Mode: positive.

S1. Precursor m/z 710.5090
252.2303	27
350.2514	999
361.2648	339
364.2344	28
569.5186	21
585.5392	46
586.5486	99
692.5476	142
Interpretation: Ion formula probably C40H73NO7P+. A better scan would help confirm this. Retention time: 3229 s.

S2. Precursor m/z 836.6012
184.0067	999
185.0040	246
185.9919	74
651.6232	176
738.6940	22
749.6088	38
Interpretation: Ion formula probably C48H85NO8P+. The selected precursor is its M+2 isotope peak. Confidence 0.57. Retention time: 3221 s.

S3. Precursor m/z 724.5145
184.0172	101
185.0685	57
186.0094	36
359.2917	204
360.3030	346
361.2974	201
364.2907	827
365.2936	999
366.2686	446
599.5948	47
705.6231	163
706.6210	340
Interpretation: Ion formula probably C41H73NO7P+. The selected precursor is its M+2 isotope peak. Confidence 0.54. Retention time: 3195 s.

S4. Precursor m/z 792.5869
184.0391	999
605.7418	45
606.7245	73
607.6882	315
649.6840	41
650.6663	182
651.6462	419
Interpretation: Tentatively the lipid PC 38:4 (C46H84NO8P, [M+H-H2O]+). A better scan would help confirm this. Confidence 0.67. Retention time: 3190 s.
Assigned peaks: 184.0391 = C11H6NO2+

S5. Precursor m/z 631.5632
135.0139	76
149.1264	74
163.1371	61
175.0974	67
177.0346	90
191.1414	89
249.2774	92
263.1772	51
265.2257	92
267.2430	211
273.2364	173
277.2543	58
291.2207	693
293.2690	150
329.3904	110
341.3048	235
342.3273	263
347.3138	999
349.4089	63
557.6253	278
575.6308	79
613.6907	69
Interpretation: Ion formula probably C41H75O4+. A better scan would help confirm this. Retention time: 3196 s.

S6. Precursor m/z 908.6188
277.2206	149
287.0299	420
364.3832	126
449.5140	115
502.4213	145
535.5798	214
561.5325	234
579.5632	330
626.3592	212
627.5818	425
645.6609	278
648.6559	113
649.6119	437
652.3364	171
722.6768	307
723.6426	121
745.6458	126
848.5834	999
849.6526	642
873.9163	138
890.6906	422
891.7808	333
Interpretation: Ion formula probably C47H91NO13P+. A better scan would help confirm this. Retention time: 3200 s.

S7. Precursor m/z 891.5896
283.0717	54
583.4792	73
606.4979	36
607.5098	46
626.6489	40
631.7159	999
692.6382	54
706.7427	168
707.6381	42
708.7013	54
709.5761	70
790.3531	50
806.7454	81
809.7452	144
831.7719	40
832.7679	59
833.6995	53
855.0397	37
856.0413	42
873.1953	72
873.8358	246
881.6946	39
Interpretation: Ion formula probably C47H88O13P+. Another ion of the same compound would help confirm this. Some main peaks are unassigned, so the spectrum may be mixed. Retention time: 3224 s.

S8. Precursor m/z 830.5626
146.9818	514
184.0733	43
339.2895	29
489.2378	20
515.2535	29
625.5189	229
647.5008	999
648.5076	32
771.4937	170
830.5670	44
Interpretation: Ion C46H82NNaO8P+, likely [M+Na]+ of C46H82NO8P; structure open. Confidence 0.78. Retention time: 3190 s.
Assigned peaks: 830.5670 = C46H82NNaO8P+ (precursor); 771.4937 = C43H73NaO8P+ loss of C3H9N; 146.9818 = C2H5NaO4P+

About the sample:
Organism: Homo sapiens
Acquired on: LTQ Orbitrap Velos
Run details: method: lipidomics, positive mode; time: 3 hours; treatment: MERS-CoV delta4b mutant infection; material: Calu-3 2B4 cells
Title: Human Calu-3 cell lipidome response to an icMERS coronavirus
